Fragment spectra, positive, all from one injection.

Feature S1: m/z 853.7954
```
853.7932  100 = precursor
579.5251  40
580.5285  32 = C36H70NO4+
553.5080  24
578.5198  21
554.5127  16 = C34H68NO4+
552.5049  14
551.4988  4
577.5195  4 = C32H69N2O6+
```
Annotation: Ion formula probably C52H105N2O6+. This ion alone may not settle the call. Retention time: 637 s.

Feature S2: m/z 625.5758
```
607.5656  100 = C39H75O4+
237.0838  17
341.3054  16 = C21H41O3+
431.1126  8
195.0354  7
```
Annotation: Ion formula probably C39H77O5+. Retention time: 652 s.

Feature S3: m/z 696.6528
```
581.5405  100
100.1122  9 = C6H14N+
579.5323  8 = C37H71O4+
636.4958  5
679.4088  5
580.5358  4
```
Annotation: Ion formula probably C43H86NO5+. Retention time: 736 s.

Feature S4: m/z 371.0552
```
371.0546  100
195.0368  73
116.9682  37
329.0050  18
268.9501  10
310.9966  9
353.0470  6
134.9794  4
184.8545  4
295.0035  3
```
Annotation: Likely metal adduct ion. Retention time: 803 s.

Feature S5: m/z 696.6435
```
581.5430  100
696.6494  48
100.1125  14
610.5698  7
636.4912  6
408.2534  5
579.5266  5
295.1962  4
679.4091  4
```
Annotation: Fragments with one fitting formula: 100.1125 C6H14N+. Tentative formulas, best first: C43H87NO3P+ 0.12. Retention time: 805 s.

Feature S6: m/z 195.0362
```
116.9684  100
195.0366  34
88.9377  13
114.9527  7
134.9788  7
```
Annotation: Likely inorganic or metal-containing ion. Retention time: 830 s.

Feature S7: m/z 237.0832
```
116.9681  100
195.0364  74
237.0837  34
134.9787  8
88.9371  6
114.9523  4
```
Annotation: Reads as calcium adduct ion (CaC8H21O3S+). Retention time: 830 s.

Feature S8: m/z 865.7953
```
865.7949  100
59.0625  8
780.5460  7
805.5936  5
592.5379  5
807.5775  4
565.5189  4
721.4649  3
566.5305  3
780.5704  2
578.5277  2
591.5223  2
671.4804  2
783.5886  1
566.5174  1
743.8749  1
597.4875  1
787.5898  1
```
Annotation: Ion formula probably C53H105N2O6+. This ion alone may not settle the call. Retention time: 836 s.

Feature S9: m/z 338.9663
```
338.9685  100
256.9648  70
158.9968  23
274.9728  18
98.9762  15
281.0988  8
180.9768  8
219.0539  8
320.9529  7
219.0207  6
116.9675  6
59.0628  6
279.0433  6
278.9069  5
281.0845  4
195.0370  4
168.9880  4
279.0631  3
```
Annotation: Likely inorganic or metal-containing ion. Retention time: 989 s.

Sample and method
Sample origin: Homo sapiens
Study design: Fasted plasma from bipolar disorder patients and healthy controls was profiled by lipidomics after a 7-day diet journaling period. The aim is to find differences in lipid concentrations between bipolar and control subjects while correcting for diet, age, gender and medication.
This injection: method: positive mode QTOF; material: fasted plasma; clinical group: bipolar disorder (type I)
Data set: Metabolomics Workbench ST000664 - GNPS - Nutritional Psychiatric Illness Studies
